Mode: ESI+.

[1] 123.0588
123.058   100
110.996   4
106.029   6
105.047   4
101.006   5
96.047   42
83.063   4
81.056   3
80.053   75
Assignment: Losses from the precursor: HCN to 96.047, HNCO to 80.053. No confident formula. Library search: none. Observed at 2.1 min.

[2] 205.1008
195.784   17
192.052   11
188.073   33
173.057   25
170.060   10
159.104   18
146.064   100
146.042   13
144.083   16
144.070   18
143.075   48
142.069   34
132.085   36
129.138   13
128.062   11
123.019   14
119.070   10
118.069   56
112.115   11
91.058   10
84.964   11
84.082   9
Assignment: Ion formula probably C8H17N2O2S+. Estimated probability 0.51. Observed at 2.2 min.
Fragment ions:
- 188.073: C8H14NO2S+ (NH3 lost)
- 146.064: C6H12NOS+ (C2H5NO lost)
- 144.083: C7H14NS+ (CH3NO2 lost)
- 142.069: C7H12NS+ (CH5NO2 lost)
- 132.085: C6H14NS+ (C2H3NO2 lost)
- 129.138: C7H17N2+ (CO2S lost)
- 118.069: C5H12NS+ (C3H5NO2 lost)
- 91.058: C4H11S+
- 84.082: C5H10N+

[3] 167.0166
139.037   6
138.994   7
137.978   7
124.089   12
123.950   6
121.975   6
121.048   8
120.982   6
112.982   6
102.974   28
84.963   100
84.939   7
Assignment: Reads as inorganic or metal-containing ion. Estimated probability 0.80. Observed at 1.8 min.

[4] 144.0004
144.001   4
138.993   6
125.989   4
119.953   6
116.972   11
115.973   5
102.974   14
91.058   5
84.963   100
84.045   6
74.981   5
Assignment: Reads as inorganic or metal-containing ion. Estimated probability 0.80. Observed at 2.0 min.

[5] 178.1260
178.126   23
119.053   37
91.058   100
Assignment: Losses from the precursor: C3H9N to 119.053. Formula candidates: C8H20NOS+ (66% of fragment height). The first would be C8H19NOS as [M+H]+. Under C8H20NOS+: peaks explained: 119.053 C5H11OS+, 91.058 C4H11S+. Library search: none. Observed at 2.2 min.

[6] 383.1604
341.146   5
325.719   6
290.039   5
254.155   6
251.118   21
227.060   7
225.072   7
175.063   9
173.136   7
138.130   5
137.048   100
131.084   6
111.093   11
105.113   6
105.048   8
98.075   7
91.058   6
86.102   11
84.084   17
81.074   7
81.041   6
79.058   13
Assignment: Losses from the precursor: C5H8O4 to 251.118. No confident formula. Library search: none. Observed at 2.3 min.

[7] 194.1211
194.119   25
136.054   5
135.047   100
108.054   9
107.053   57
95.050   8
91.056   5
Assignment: Losses from the precursor: C3H9N to 135.047. Formula candidates: C8H20NO2S+ (52% of fragment height). The first would be C8H19NO2S as [M+H]+. Under C8H20NO2S+: main product ions: 135.047 C5H11O2S+, 107.053 C4H11OS+, 95.050 C6H7O+. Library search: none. Observed at 2.2 min.

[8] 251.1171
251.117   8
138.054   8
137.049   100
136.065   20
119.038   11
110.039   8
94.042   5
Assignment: Ion formula probably C11H15N4O3+. Estimated probability 0.73. Observed at 2.2 min.

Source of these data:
Species: Mus musculus
Acquired on: maXis
Preparation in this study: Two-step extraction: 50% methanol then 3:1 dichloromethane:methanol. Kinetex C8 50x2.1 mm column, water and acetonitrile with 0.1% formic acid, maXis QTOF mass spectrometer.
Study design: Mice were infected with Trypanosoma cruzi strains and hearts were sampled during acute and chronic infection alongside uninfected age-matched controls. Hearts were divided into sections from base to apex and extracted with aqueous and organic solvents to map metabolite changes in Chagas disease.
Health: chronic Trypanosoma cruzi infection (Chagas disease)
Material: heart tissue
Title: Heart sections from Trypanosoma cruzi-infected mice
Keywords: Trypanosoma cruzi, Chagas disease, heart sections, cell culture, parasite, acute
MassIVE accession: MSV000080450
